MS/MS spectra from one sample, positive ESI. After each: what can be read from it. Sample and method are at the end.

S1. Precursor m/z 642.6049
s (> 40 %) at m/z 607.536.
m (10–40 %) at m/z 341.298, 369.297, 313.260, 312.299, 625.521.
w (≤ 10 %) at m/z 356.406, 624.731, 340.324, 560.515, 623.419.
Ion formula probably C39H80NO5+. Much of the strong signal is not assigned to this ion. RT 1514 s.

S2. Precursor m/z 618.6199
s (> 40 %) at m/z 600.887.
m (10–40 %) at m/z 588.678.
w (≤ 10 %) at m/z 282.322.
Ion formula probably C41H80NO2+. This scan alone may not settle the call. Much of the strong signal is not assigned to this ion. RT 1507 s.

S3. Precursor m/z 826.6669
s (> 40 %) at m/z 767.594 [C43H85NaO7P+ (C3H9N lost)], 146.982 [C2H5NaO4P+], 621.620 [C41H81O3+].
m (10–40 %) at m/z 643.602, 826.674 [C46H94NNaO7P+ (precursor)].
w (≤ 10 %) at m/z 184.074.
Ion C46H94NNaO7P+, likely [M+Na]+ of C46H94NO7P; structure open. Likely class: Glycerophospholipids. (p = 0.78). RT 1500 s.

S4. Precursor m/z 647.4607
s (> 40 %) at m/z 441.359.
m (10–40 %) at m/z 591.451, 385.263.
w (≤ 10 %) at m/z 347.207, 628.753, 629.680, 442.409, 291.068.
Composition C42H64O3P+; not identified further. This scan alone may not settle the call. Much of the strong signal is not assigned to this ion. RT 1496 s.

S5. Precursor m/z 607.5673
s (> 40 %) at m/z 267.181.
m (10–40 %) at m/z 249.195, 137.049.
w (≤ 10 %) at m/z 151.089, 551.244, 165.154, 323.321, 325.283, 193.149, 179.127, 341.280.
Ion formula probably C39H75O4+. This scan alone may not settle the call. Much of the strong signal is not assigned to this ion. RT 1513 s.

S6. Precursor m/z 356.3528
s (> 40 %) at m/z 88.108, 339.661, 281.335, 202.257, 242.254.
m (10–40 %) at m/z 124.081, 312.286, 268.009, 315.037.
Composition C22H46NO2+; not identified further. Much of the strong signal is not assigned to this ion. RT 1499 s.

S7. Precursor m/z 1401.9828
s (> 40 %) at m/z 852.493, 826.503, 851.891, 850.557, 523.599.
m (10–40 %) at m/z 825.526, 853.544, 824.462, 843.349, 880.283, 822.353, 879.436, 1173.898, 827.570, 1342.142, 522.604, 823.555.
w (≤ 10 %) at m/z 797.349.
Ion formula probably C77H143O17P2+. This ion alone may not settle the call. Much of the strong signal is not assigned to this ion. RT 1506 s.

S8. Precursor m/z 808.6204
s (> 40 %) at m/z 164.009, 264.270 [C18H34N+], 765.579 [C45H82O7P+ (C2H5N lost)], 120.966, 278.285 [C19H36N+].
m (10–40 %) at m/z 307.301 [C21H39O+], 184.074 [C5H15NO4P+], 645.620 [C43H81O3+ (C4H6NO4P lost)], 667.602 [C45H79O3+ (C2H8NO4P lost)], 497.302, 95.086 [C7H11+], 145.998, 121.102 [C9H13+], 135.117 [C10H15+], 282.280 [C18H36NO+].
w (≤ 10 %) at m/z 252.269 [C17H34N+], 808.613, 363.363 [C25H47O+].
Ion formula probably C47H87NO7P+. This scan alone may not settle the call. (p = 0.77). RT 1499 s.

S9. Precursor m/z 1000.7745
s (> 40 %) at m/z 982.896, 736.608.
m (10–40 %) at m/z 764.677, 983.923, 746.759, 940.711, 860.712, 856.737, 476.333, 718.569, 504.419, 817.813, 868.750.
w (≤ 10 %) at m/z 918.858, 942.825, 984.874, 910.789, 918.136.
Ion formula probably C60H107NO8P+. This scan alone may not settle the call. RT 1498 s.

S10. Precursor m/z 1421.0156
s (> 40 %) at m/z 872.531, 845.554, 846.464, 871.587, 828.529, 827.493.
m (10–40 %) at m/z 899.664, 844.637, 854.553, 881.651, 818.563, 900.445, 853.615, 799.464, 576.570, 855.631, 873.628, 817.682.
Ion formula probably C77H146NO17P2+. The selected precursor is its M+2 isotope peak. RT 1509 s.

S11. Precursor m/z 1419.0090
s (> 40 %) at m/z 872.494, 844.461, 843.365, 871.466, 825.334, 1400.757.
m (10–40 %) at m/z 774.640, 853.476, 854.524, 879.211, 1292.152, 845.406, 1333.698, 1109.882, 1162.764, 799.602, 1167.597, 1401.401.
Ion formula probably C77H146NO17P2+. Much of the strong signal is not assigned to this ion. RT 1504 s.

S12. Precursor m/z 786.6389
s (> 40 %) at m/z 392.332 [C28H42N+], 448.384.
m (10–40 %) at m/z 395.393, 768.694, 339.330.
w (≤ 10 %) at m/z 420.325 [C22H47NO4P+], 742.626, 476.432, 364.371, 294.348.
Tentatively the lipid PE 40:0 (C45H90NO8P, [M+H-H2O]+). (p = 0.62). RT 1504 s.

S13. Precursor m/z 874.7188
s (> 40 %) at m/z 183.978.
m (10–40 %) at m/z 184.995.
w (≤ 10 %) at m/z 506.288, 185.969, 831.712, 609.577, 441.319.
Ion formula probably C50H99NO8P+. The selected precursor is its M+2 isotope peak. (p = 0.73). RT 1515 s.

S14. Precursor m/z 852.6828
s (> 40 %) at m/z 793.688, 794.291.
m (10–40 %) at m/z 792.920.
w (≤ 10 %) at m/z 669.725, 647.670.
Ion formula probably C48H96NNaO7P+. This scan alone may not settle the call. RT 1503 s.

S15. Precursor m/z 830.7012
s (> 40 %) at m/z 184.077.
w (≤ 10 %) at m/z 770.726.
Ion formula probably C48H97NO7P+. RT 1501 s.

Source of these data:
Species: Homo sapiens
Mass spectrometer: LTQ Orbitrap Velos
Sample: material: cells; treatment: viral protein orf6 plasmid; strain: HEK293T; time: 48 h
Data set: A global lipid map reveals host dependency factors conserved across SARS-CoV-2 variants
